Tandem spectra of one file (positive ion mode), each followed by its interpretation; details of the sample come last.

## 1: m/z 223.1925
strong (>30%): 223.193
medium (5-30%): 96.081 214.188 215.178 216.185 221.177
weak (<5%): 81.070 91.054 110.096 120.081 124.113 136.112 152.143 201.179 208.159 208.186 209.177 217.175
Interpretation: Small ions: 152.143 C10H18N+, 136.112 C9H14N+, 124.113 C8H14N+, 110.096 C7H12N+, 96.081 C6H10N+. Formula: undetermined. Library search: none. It comes off at 252 s.

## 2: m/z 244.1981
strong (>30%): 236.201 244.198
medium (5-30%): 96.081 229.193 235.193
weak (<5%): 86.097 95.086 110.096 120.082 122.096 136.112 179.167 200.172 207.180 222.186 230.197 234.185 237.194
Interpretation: Formula: undetermined. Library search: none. It comes off at 191 s.

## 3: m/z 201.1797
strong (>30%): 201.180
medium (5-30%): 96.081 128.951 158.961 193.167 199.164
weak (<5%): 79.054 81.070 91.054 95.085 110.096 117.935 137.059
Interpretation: Formula: undetermined. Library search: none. It comes off at 242 s.

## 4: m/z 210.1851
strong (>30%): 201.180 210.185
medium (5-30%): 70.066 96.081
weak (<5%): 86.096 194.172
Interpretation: Small ions: 96.081 C6H10N+, 86.096 C5H12N+, 70.066 C4H8N+. Formula: undetermined. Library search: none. It comes off at 193 s.

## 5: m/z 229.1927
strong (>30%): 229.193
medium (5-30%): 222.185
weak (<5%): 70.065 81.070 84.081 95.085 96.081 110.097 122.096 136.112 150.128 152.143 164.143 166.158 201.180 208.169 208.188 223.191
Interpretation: Small ions: 110.097 C7H12N+, 96.081 C6H10N+, 95.085 C7H11+, 84.081 C5H10N+, 81.070 C6H9+. Formula: undetermined. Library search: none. It comes off at 228 s.

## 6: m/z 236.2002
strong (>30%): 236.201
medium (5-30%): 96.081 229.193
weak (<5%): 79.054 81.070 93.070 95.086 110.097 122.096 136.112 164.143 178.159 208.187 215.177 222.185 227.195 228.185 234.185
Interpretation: Ion formula probably C15H26NO+. It comes off at 257 s.

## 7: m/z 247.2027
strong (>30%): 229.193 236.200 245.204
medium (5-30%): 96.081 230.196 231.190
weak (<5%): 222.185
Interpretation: Neutral losses: H2O to 229.193. Formula: undetermined. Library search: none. It comes off at 232 s.

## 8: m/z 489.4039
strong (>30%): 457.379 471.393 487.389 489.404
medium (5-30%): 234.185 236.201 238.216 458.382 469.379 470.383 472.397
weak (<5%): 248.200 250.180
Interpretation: Ion C30H53N2O3+, likely [M+H]+ of C30H52N2O3; structure open. It comes off at 247 s.

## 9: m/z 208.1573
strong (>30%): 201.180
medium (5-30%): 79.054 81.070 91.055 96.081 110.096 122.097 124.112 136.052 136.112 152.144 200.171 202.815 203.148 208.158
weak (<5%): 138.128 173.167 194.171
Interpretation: Small ions: 152.144 C10H18N+, 136.112 C9H14N+. Formula: undetermined. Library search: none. It comes off at 250 s.

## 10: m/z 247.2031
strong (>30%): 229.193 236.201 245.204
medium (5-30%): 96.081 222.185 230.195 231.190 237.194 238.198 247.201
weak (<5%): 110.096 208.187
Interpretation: Neutral losses: H2O to 229.193. Formula: undetermined. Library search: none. It comes off at 198 s.

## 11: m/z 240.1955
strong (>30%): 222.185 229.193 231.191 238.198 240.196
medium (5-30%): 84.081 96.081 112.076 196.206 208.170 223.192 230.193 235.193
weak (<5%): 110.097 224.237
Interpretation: Ion formula probably C14H26NO2+. Much of the strong signal is not assigned to this ion. It comes off at 197 s.

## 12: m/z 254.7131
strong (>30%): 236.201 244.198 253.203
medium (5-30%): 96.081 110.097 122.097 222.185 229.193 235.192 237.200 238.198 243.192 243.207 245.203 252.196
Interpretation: Formula: undetermined. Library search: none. It comes off at 227 s.

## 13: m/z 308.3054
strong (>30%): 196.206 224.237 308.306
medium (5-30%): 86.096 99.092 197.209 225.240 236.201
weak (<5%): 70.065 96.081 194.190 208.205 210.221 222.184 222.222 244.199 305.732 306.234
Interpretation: Small ions: 99.092 C5H11N2+, 96.081 C6H10N+, 86.096 C5H12N+, 70.065 C4H8N+. Tentative formulas, best first: C19H38N3+, score 0.12. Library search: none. It comes off at 266 s.

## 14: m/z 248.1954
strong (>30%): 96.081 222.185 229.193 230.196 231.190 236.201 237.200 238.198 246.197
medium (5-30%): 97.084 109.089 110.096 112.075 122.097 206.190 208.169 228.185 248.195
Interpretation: Formula: undetermined. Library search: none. It comes off at 245 s.

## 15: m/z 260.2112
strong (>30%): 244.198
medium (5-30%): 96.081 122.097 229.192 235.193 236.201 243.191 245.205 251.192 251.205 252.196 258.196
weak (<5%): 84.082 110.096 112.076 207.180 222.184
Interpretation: Small ions: 122.097 C8H12N+, 96.081 C6H10N+. Formula: undetermined. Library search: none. It comes off at 233 s.

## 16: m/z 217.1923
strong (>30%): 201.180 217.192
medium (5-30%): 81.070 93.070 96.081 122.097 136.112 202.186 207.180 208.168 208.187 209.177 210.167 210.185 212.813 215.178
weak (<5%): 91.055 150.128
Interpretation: Small ions: 81.070 C6H9+. Formula: undetermined. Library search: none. It comes off at 249 s.

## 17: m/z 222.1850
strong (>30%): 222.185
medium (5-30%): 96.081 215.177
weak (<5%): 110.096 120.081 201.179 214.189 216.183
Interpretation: Ion formula probably C14H24NO+. It comes off at 229 s.

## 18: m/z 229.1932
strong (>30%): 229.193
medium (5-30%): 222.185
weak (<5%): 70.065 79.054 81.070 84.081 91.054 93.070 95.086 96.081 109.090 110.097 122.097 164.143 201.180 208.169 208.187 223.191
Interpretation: Small ions: 96.081 C6H10N+, 95.086 C7H11+, 93.070 C7H9+, 91.054 C7H7+, 81.070 C6H9+, 79.054 C6H7+. Formula: undetermined. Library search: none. It comes off at 192 s.

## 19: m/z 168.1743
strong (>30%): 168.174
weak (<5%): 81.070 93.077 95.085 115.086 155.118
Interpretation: The ion is C11H22N+. It comes off at 268 s.

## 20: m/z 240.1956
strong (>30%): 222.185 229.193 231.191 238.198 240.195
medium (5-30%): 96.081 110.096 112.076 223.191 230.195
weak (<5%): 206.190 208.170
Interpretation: Ion formula probably C14H26NO2+. Much of the strong signal is not assigned to this ion. It comes off at 230 s.

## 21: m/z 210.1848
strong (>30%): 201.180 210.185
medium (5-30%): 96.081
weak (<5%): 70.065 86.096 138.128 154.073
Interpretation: Small ions: 138.128 C9H16N+, 96.081 C6H10N+, 86.096 C5H12N+, 70.065 C4H8N+. Formula: undetermined. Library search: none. It comes off at 227 s.

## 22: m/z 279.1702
strong (>30%): 86.097 [C5H12N+] 120.081
medium (5-30%): 103.054 [C8H7+] 121.084 166.086 [C9H12NO2+] 279.170 [precursor]
weak (<5%): 132.102 [C6H14NO2+]
Interpretation: [M+H]+ of C15H22N2O3; a weak lead is H-Phe-Leu-OH, CC(C)CC(NC(=O)C(N)Cc1ccccc1)C(=O)O or something close to it. (p = 0.55). It comes off at 232 s.

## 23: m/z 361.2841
strong (>30%): 182.190 [C12H24N+] 361.285 [precursor]
medium (5-30%): 72.081 [C4H10N+] 86.096 [C5H12N+] 120.081 129.102 [C6H13N2O+] 141.102 [C7H13N2O+] 146.117 [C7H16NO2+] 164.071 [C9H10NO2+] 173.128 [C8H17N2O2+] 183.193 186.124 192.102 [C11H14NO2+] 201.123 214.118 229.118 236.200 [C15H26NO+]
weak (<5%): 70.065 [C4H8N+]
Interpretation: Ion formula probably C22H37N2O2+. This spectrum alone may not be enough to confirm it. (p = 0.60). It comes off at 263 s.

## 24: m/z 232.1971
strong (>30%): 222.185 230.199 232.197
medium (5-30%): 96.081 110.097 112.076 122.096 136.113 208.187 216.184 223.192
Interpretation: Formula: undetermined. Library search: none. It comes off at 201 s.

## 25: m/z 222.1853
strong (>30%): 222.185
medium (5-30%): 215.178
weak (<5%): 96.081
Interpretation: Ion formula probably C14H24NO+. This ion alone may not settle the call. It comes off at 195 s.

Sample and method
Organism or sample type: Xestospongia (sponge)
Preparation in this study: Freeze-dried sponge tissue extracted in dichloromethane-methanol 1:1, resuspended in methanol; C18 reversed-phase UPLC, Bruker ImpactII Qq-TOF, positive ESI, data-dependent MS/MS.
Run details: extract: dichloromethane-methanol (1:1); method: C18 reversed phase, positive ESI, Bruker ImpactII Qq-TOF; material: frozen sponge tissue; setting: Solomon Islands
Dataset: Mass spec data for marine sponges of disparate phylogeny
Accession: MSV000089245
